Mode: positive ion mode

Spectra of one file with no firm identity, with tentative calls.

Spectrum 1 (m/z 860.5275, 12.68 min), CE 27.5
> 50 %: 91.0541 [C7H7+], 95.0852 [C7H11+], 117.0694 [C9H9+], 170.1175 [C9H16NO2+], 184.0734, 210.1490 [C12H20NO2+], 341.3047 [C21H41O3+], 439.3401 [C26H47O5+], 479.3721 [C29H51O5+], 519.4037 [C32H55O5+], 559.4335 [C35H59O5+]
15–50 %: 67.0543 [C5H7+], 71.0854 [C5H11+], 79.0541 [C6H7+], 81.0697 [C6H9+], 83.0854 [C6H11+], 93.0698 [C7H9+], 95.0490 [C6H7O+], 97.1011 [C7H13+], 109.1012 [C8H13+], 155.0098 [C3H8O5P+], 207.9980
Annotation: Tentative composition C44H79NO13P+. Estimated probability 0.59.

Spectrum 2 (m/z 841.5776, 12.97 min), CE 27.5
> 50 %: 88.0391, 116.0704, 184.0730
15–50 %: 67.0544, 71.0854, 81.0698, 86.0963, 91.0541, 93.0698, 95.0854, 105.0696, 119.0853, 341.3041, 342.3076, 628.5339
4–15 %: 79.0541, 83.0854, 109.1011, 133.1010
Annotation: Probably PS 40:4, C46H82NO10P, as [M+H]+. The selected precursor is its M+1 isotope peak. Estimated probability 0.80.

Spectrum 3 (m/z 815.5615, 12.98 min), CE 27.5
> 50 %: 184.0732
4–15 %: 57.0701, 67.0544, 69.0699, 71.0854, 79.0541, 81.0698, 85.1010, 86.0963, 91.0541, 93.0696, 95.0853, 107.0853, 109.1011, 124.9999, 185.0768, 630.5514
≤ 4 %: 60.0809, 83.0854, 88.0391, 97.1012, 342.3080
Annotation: Small ions: 107.0853 C8H11+, 95.0853 C7H11+, 93.0696 C7H9+, 91.0541 C7H7+, 86.0963 C5H12N+, 81.0698 C6H9+, 79.0541 C6H7+, 71.0854 C5H11+, 69.0699 C5H9+, 67.0544 C5H7+, 57.0701 C4H9+. No formula scored well. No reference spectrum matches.

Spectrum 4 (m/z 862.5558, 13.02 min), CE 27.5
> 50 %: 236.0292 [C5H12NNaO6P+]
15–50 %: 120.9660, 138.0524 [C5H9NNaO2+]
4–15 %: 88.0393 [C3H6NO2+], 116.0705 [C5H10NO2+]
≤ 4 %: 81.0699, 91.0542, 184.0729, 649.5146
Annotation: Probably PS 40:4, C46H82NO10P, as [M+Na]+. Estimated probability 0.79.

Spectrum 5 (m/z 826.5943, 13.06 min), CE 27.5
> 50 %: 184.0732
15–50 %: 86.0963 [C5H12N+]
4–15 %: 124.9998 [C2H6O4P+]
≤ 4 %: 60.0810, 185.0772
Annotation: Ion C46H85NO9P+, likely [M+H]+ of C46H84NO9P; structure open. Class: Glycerophospholipids. Estimated probability 0.87.

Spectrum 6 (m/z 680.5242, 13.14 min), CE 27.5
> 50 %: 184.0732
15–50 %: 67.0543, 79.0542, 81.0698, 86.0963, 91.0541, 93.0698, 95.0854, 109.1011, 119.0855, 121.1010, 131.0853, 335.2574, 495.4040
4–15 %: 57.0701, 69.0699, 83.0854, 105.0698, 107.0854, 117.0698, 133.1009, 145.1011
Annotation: Formula candidates: C43H70NO5+ 0.85. Assuming C43H70NO5+: fragments: 495.4040 C30H55O5+, 335.2574 C21H35O3+, 145.1011 C11H13+, 133.1009 C10H13+, 131.0853 C10H11+, 119.0855 C9H11+, 117.0698 C9H9+, 109.1011 C8H13+, 107.0854 C8H11+, 105.0698 C8H9+, 95.0854 C7H11+, 93.0698 C7H9+, 91.0541 C7H7+, 83.0854 C6H11+, 81.0698 C6H9+, 79.0542 C6H7+, 69.0699 C5H9+, 67.0543 C5H7+, 57.0701 C4H9+. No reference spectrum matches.

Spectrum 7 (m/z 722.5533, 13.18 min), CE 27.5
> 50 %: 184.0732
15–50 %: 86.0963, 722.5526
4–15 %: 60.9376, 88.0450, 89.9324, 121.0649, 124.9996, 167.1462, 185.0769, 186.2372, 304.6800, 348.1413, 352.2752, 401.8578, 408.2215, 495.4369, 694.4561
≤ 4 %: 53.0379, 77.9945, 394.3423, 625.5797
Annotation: Small ions: 121.0649 C8H9O+, 86.0963 C5H12N+. Formula candidates: C40H77NNaO8+ 0.13. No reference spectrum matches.

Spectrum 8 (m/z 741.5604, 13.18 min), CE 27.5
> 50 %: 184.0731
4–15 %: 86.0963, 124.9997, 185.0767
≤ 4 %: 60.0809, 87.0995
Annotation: Probably PC O-34:4, C42H78NO7P, as [M+H]+. The selected precursor is its M+1 isotope peak. Estimated probability 0.79.

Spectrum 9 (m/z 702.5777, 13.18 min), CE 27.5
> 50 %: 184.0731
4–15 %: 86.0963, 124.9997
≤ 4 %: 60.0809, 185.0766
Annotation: Formula candidates: C40H81NO6P+ 0.53. The first would be C40H80NO6P as [M+H]+. Assuming C40H81NO6P+: fragment formulas: 124.9997 C2H6O4P+, 86.0963 C5H12N+. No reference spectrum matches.

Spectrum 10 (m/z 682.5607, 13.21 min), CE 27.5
> 50 %: 264.2682 [C18H34N+]
4–15 %: 252.2683 [C17H34N+], 265.2717, 282.2785 [C18H36NO+]
≤ 4 %: 82.0651, 184.0731, 502.4970
Annotation: Probably HexCer 34:1;O2, C40H77NO8, as [M+H-H2O]+. Estimated probability 0.80.

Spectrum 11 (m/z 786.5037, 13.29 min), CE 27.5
> 50 %: 120.9660, 164.0081 [C2H8NNaO4P+], 184.0732
4–15 %: 57.0700 [C4H9+], 67.0541 [C5H7+], 71.0854 [C5H11+], 79.0541 [C6H7+], 81.0698 [C6H9+], 83.0855 [C6H11+], 85.0282 [C4H5O2+], 85.1011 [C6H13+], 86.0963 [C5H12N+], 91.0540 [C7H7+], 95.0852 [C7H11+], 105.0696 [C8H9+], 109.1010 [C8H13+], 117.0698 [C9H9+], 313.2739 [C19H37O3+], 397.2934 [C23H41O5+], 437.3246 [C26H45O5+], 477.3542 [C27H50NaO5+], 645.4832
Annotation: Tentative composition C43H74NNaO8P+. Estimated probability 0.59.

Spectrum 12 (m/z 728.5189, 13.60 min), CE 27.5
> 50 %: 184.0732
15–50 %: 86.0963 [C5H12N+], 146.9815 [C2H5NaO4P+]
4–15 %: 124.9997, 185.0767, 545.4528 [C33H62NaO4+]
≤ 4 %: 57.0701, 60.0809, 71.0729, 71.0854, 81.0698, 95.0853, 109.1011, 186.0777, 523.4712
Annotation: Tentative composition C38H76NNaO8P+. Class: Glycerophospholipids. Estimated probability 0.87.

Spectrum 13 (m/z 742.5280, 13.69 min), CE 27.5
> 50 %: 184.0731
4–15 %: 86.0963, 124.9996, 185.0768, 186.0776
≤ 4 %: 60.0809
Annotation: Probably PE 36:4, C41H74NO8P, as [M+H]+. The selected precursor is its M+2 isotope peak. Estimated probability 0.71.

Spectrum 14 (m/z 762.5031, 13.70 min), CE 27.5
> 50 %: 184.0732
15–50 %: 120.9660, 164.0081 [C2H8NNaO4P+]
4–15 %: 86.0963 [C5H12N+], 124.9997, 621.4846
≤ 4 %: 60.0808, 91.0540, 95.0853, 104.1069, 146.9815, 185.0764, 313.2726, 579.4021
Annotation: Tentative composition C41H74NNaO8P+. Class: Glycerophospholipids. Estimated probability 0.74.

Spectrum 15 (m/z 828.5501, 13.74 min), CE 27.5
> 50 %: 184.0732
15–50 %: 86.0963 [C5H12N+], 146.9816
4–15 %: 71.0729, 124.9996 [C2H6O4P+], 645.4826 [C36H70O7P+]
≤ 4 %: 60.0809, 91.0540, 185.0764, 230.0784
Annotation: Probably PC 40:9, C48H78NO8P, as [M+H]+. Estimated probability 0.85.

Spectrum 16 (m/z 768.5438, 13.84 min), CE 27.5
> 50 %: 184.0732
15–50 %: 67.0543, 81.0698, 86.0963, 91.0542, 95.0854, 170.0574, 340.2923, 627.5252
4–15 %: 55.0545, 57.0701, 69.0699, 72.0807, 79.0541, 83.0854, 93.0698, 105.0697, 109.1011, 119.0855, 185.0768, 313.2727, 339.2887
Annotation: Tentative composition C43H77NO8P+. The selected precursor is its M+2 isotope peak. Estimated probability 0.58.

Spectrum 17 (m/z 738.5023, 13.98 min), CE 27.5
> 50 %: 184.0732
15–50 %: 120.9660, 164.0081 [C2H8NNaO4P+]
4–15 %: 86.0963 [C5H12N+], 104.1068 [C5H14NO+], 124.9997, 185.0771
≤ 4 %: 60.0808, 67.0543, 76.0756, 81.0696, 91.0540, 95.0854, 597.4828
Annotation: Tentative composition C39H74NNaO8P+. Estimated probability 0.80.

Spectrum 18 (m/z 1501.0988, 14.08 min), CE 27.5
> 50 %: 184.0731
4–15 %: 124.9996 [C2H6O4P+], 185.0767, 758.5681, 759.5703
≤ 4 %: 186.0775
Annotation: Probably PE 36:3, C41H76NO8P, as [2M+NH4]+. This ion alone may not settle the call. Estimated probability 0.85.

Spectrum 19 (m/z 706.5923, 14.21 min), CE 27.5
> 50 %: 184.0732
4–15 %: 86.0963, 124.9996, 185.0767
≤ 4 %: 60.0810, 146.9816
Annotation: Composition C39H82N2O6P+; not identified further. Class: Sphingolipids. The selected precursor is its M+1 isotope peak. Estimated probability 0.95.

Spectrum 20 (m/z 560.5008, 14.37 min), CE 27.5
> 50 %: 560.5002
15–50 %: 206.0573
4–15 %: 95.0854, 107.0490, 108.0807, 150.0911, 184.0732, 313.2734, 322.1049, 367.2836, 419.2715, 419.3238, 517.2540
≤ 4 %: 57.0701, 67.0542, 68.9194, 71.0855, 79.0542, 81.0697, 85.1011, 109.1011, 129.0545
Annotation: Small ions: 150.0911 C9H12NO+, 129.0545 C6H9O3+, 109.1011 C8H13+, 108.0807 C7H10N+, 107.0490 C7H7O+, 95.0854 C7H11+, 85.1011 C6H13+, 81.0697 C6H9+, 79.0542 C6H7+, 71.0855 C5H11+, 67.0542 C5H7+, 57.0701 C4H9+. No formula scored well. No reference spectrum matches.

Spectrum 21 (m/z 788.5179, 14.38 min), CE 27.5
> 50 %: 184.0732
15–50 %: 86.0963 [C5H12N+], 120.9660, 164.0082 [C2H8NNaO4P+], 185.0768
4–15 %: 81.0698 [C6H9+], 95.0854 [C7H11+], 124.9997, 146.9815 [C2H5NaO4P+], 186.0775
≤ 4 %: 57.0702, 60.0809, 67.0543, 71.0854, 87.0994, 91.0540, 93.0697, 104.1070, 187.0806, 647.4971
Annotation: Tentative composition C43H76NNaO8P+. Class: Glycerophospholipids. Estimated probability 0.71.

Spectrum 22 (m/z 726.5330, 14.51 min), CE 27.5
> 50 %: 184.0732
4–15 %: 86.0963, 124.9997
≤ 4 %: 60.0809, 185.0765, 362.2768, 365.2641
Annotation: Tentative composition C41H75NO7P+. The selected precursor is its M+2 isotope peak. Estimated probability 0.68.
